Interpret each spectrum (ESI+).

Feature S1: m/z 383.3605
[95.085 218] <C7H11+>
[119.088 179]
[121.104 277]
[127.151 137]
[129.092 119] <C7H13O2+>
[135.115 158]
[147.117 174] <C11H15+>
[153.127 125] <C10H17O+>
[155.182 115]
[159.117 210] <C12H15+>
[161.131 412] <C12H17+>
[162.137 132]
[163.149 181] <C12H19+>
[171.135 121]
[175.147 544] <C13H19+>
[185.157 165]
[187.151 142]
[191.179 1000] <C14H23+>
[192.180 160]
[199.171 112] <C12H23O2+>
[203.178 366] <C15H23+>
[217.192 133] <C11H25N2O2+>
[227.201 190] <C14H27O2+>
[269.255 141] <C16H33N2O+>
[307.296 235] <C21H39O+ (C2H8N2O lost)>
[325.306 626] <C21H41O2+ (C2H6N2 lost)>
[365.318 157]
[366.324 121]
Call: Tentative composition C23H47N2O2+. This ion alone may not settle the call. Estimated probability 0.87. Observed at 12.3 min.

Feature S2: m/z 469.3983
[113.133 89] <C8H17+>
[136.112 43] <C9H14N+>
[155.106 32]
[164.105 37]
[171.064 69] <C8H11O4+>
[182.116 79] <C10H16NO2+>
[200.126 36]
[210.112 936] <C11H16NO3+>
[211.114 140]
[228.122 1000] <C11H18NO4+>
[229.125 138]
[322.236 207]
[323.240 57]
[340.247 211] <C19H34NO4+>
[341.249 39]
[413.267 32]
[452.372 182] <C27H50NO4+ (NH3 lost)>
[453.376 62]
Call: Likely formula C27H49NO4 ([M+NH4]+, ion C27H53N2O4+). Estimated probability 0.75. Observed at 12.5 min.

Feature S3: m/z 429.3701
[95.088 78]
[107.086 53] <C8H11+>
[109.101 85] <C8H13+>
[121.100 68] <C9H13+>
[123.115 88] <C9H15+>
[135.115 63] <C10H15+>
[147.117 58] <C11H15+>
[149.133 97] <C11H17+>
[161.133 51] <C12H17+>
[163.147 77] <C12H19+>
[165.127 54] <C11H17O+>
[165.164 49] <C12H21+>
[177.162 55] <C13H21+>
[219.174 51] <C15H23O+>
[233.188 45] <C16H25O+>
[233.223 51] <C17H29+>
[247.243 66] <C18H31+>
[249.218 56] <C17H29O+>
[271.241 53] <C20H31+>
[285.257 51] <C21H33+>
[383.367 210] <C28H47+ (CH2O2 lost)>
[393.354 181] <C29H45+ (2 H2O lost)>
[394.347 73]
[411.359 515] <C29H47O+ (H2O lost)>
[412.363 146]
[427.284 50]
[427.391 53]
[429.372 1000] <precursor>
Call: Tentative composition C29H49O2+. Estimated probability 0.65. Observed at 12.9 min.

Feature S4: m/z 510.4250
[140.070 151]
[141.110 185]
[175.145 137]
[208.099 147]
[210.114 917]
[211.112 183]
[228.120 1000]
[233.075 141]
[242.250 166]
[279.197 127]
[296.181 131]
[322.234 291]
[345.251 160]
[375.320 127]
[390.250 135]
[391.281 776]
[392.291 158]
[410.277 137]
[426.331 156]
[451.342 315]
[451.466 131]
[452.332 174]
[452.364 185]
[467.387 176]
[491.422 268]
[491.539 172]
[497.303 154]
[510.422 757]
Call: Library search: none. Formula candidates: C29H56N3O4+ 0.11. Observed at 12.7 min.

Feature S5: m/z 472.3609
[125.059 32]
[153.054 235] <C8H9O3+>
[155.070 75] <C8H11O3+>
[171.064 1000] <C8H11O4+>
[172.068 102]
[173.079 61] <C8H13O4+>
[181.048 89] <C9H9O4+>
[189.075 48] <C8H13O5+>
[213.074 159] <C10H13O5+>
[283.188 177] <C16H27O4+>
[284.192 36]
[285.204 62] <C16H29O4+>
[395.314 69] <C24H43O4+ (C2H7NO2 lost)>
[413.264 32]
Call: Tentative composition C26H50NO6+. Estimated probability 0.69. Observed at 12.3 min.

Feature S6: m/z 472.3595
[153.055 59] <C8H9O3+>
[171.064 1000] <C8H11O4+>
[172.068 82]
[211.114 31]
[228.121 35]
[283.189 166] <C16H27O4+>
[284.191 36]
[395.313 71] <C24H43O4+ (C2H7NO2 lost)>
[413.267 35]
[417.254 34]
[437.340 32]
Call: Tentative composition C26H50NO6+. Estimated probability 0.69. Observed at 12.7 min.

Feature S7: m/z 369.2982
[99.045 248] <C5H7O2+>
[101.060 32]
[111.043 34]
[113.133 37]
[127.038 1000] <C6H7O3+>
[128.042 75]
[129.055 182] <C6H9O3+>
[145.048 319] <C6H9O4+>
[147.064 77] <C6H11O4+>
Call: Likely formula C22H40O4 ([M+H]+, ion C22H41O4+). This scan alone may not settle the call. Estimated probability 0.90. Observed at 12.4 min.

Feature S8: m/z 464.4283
[89.061 145]
[133.085 188]
[177.113 87]
[195.122 316] <C8H19O5+>
[447.403 1000] <C26H55O5+ (NH3 lost)>
[448.406 330]
[449.406 52]
[464.427 49] <precursor>
Call: Tentatively 2-[2-[2-(2-octadecoxyethoxy)ethoxy]ethoxy]ethanol, CCCCCCCCCCCCCCCCCCOCCOCCOCCOCCO or a related isomer (C26H54O5, [M+NH4]+). Likely class: Organooxygen compounds. Estimated probability 0.56. Observed at 12.9 min.
Possible structures for C26H54O5 [M+NH4]+ (probability): 2-[2-[2-(2-octadecoxyethoxy)ethoxy]ethoxy]ethanol, CCCCCCCCCCCCCCCCCCOCCOCCOCCOCCO 0.56; something else 0.44

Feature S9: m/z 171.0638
[79.056 135] <C6H7+ (C2H4O4 lost)>
[79.068 91]
[80.059 119]
[81.069 94] <C6H9+ (C2H2O4 lost)>
[91.053 216] <C7H7+ (CH4O4 lost)>
[97.066 171] <C6H9O+ (C2H2O3 lost)>
[98.069 91]
[107.051 241] <C7H7O+ (CH2O2 + H2O lost)>
[112.059 139]
[113.038 112]
[125.060 1000] <C7H9O2+ (CH2O2 lost)>
[125.091 150]
[129.041 111]
[130.061 487]
[135.044 781] <C8H7O2+ (2 H2O lost)>
[135.076 75]
[136.046 41]
[148.976 644]
[149.973 114]
[153.055 531] <C8H9O3+ (H2O lost)>
[153.087 98]
[154.124 91]
[155.118 111]
[158.971 160]
Call: Likely formula C8H10O4 ([M+H]+, ion C8H11O4+). Estimated probability 0.72. Observed at 12.4 min.

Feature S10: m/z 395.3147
[71.088 34]
[79.058 46]
[109.100 126] <C8H13+>
[111.104 63]
[112.074 144]
[128.104 35]
[131.082 37]
[135.039 50]
[141.094 37]
[149.127 32]
[153.055 567] <C8H9O3+>
[154.057 47]
[163.146 96]
[170.153 47]
[171.064 758] <C8H11O4+>
[172.064 99]
[240.229 42]
[266.213 46]
[303.302 73] <C22H39+ (C2H4O4 lost)>
[321.314 219] <C22H41O+ (C2H2O3 lost)>
[338.342 1000]
[377.325 37]
[379.233 36]
[379.308 68]
[393.288 142]
Call: Likely formula C24H42O4 ([M+H]+, ion C24H43O4+). This scan alone may not settle the call. Estimated probability 0.76. Observed at 12.4 min.
Possible structures for C24H42O4 [M+H]+ (probability): bis(2-ethylhexyl) cyclohex-4-ene-1,2-dicarboxylate, CCCCC(CC)COC(=O)C1CC=CCC1C(=O)OCC(CC)CCCC 0.14; something else 0.86

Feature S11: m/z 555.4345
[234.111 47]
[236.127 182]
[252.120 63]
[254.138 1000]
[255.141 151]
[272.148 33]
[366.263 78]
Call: Tentative composition C36H59O4+. This scan alone may not settle the call. Some main peaks are unassigned, so the spectrum may be mixed. Observed at 12.4 min.

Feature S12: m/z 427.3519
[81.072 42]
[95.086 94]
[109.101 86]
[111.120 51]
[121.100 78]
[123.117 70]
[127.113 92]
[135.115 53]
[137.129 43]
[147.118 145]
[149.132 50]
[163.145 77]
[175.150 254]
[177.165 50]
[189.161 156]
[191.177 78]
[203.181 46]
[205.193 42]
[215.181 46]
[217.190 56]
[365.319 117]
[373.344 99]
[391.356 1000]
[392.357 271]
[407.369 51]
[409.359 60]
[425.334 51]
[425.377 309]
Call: Tentative composition C29H47O2+. This scan alone may not settle the call. Observed at 12.6 min.

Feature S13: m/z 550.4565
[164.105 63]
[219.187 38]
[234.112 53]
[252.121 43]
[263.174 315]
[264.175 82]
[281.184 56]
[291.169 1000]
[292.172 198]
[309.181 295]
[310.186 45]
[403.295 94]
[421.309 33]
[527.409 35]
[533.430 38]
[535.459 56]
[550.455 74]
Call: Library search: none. Formula candidates: C32H60N3O4+ 0.49. Observed at 12.8 min.

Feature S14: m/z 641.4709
[216.139 38]
[234.148 80] <C14H20NO2+>
[262.142 83] <C15H20NO3+>
[278.138 31]
[280.153 1000] <C15H22NO4+>
[281.156 175]
[298.163 447] <C15H24NO5+>
[299.165 66]
[340.174 341] <C17H26NO6+>
[341.176 52]
[410.288 84] <C23H40NO5+>
[452.300 87] <C25H42NO6+>
[453.305 32]
Call: Tentative composition C35H65N2O8+. Estimated probability 0.53. Observed at 12.5 min.

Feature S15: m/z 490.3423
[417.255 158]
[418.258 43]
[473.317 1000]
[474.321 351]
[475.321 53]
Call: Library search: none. Formula candidates: C31H44N3O2+ 0.58. Under C31H44N3O2+: fragments: 473.317 C31H41N2O2+, 417.255 C27H33N2O2+. Precursor loses NH3 to 473.317. Observed at 12.8 min.

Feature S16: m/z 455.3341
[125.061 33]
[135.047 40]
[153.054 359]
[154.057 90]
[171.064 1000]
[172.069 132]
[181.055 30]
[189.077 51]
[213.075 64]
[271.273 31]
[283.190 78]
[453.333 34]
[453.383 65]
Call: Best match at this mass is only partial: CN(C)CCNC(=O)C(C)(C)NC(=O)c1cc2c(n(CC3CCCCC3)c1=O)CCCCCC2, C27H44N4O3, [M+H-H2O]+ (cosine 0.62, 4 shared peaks). No confident formula. Observed at 12.4 min.

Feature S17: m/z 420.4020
[89.061 312]
[107.072 43]
[133.086 197]
[151.096 886] <C6H15O4+>
[152.099 80]
[341.341 38]
[403.376 1000] <C24H51O4+ (NH3 lost)>
[404.380 272]
Call: Tentatively 2-[2-(2-octadecoxyethoxy)ethoxy]ethanol, CCCCCCCCCCCCCCCCCCOCCOCCOCCO or a related isomer (C24H50O4, [M+NH4]+). Estimated probability 0.51. Observed at 12.9 min.
Possible structures for C24H50O4 [M+NH4]+ (probability): 2-[2-(2-octadecoxyethoxy)ethoxy]ethanol, CCCCCCCCCCCCCCCCCCOCCOCCOCCO 0.51; CC(C)CCCCCCCCCCCCCCCOCCOCCOCCO (in silico) 0.03; something else 0.46

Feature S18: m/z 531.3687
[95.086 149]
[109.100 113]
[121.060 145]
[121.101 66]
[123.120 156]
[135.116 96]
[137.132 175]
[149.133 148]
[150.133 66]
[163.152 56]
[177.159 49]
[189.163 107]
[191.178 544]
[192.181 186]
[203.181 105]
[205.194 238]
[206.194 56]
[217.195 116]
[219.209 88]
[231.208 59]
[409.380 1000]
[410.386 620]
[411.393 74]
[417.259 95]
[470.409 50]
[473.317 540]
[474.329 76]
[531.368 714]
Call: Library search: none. No confident formula. Fragments with one fitting formula: 149.133 C11H17+, 95.086 C7H11+. Observed at 12.8 min.

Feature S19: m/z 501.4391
[95.086 170] <C7H11+>
[105.069 91] <C8H9+>
[121.101 214] <C9H13+>
[123.115 157]
[135.115 401] <C10H15+>
[147.117 102] <C11H15+>
[149.131 256] <C11H17+>
[155.069 90]
[161.139 130]
[163.147 272] <C12H19+>
[175.147 322] <C13H19+>
[177.165 588] <C13H21+>
[191.184 106]
[203.177 257]
[217.193 344]
[231.210 526] <C17H27+>
[285.253 211] <C16H33N2O2+>
[365.319 300] <C22H41N2O2+>
[383.328 1000] <C27H43O+>
[384.334 115]
[384.351 126]
[407.367 384]
[423.327 260]
[423.373 120] <C29H47N2+ (C3H10O2 lost)>
[424.373 92]
[425.378 963] <C30H49O+ (C2H8N2O lost)>
[426.373 140] <C29H48NO+ (C3H9NO lost)>
[485.240 108]
Call: Tentative composition C32H57N2O2+. This ion alone may not settle the call. Estimated probability 0.62. Observed at 12.3 min.

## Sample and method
Source: Euphorbia milii
Acquired on: Maxis II q-TOF
Study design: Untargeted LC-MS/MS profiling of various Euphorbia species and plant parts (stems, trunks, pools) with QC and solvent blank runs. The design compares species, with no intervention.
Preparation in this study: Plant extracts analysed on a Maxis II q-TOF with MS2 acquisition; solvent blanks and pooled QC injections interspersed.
This injection: material: stem
Project: Various plant parts
Tags: Euphorbia, LC-MS
Repository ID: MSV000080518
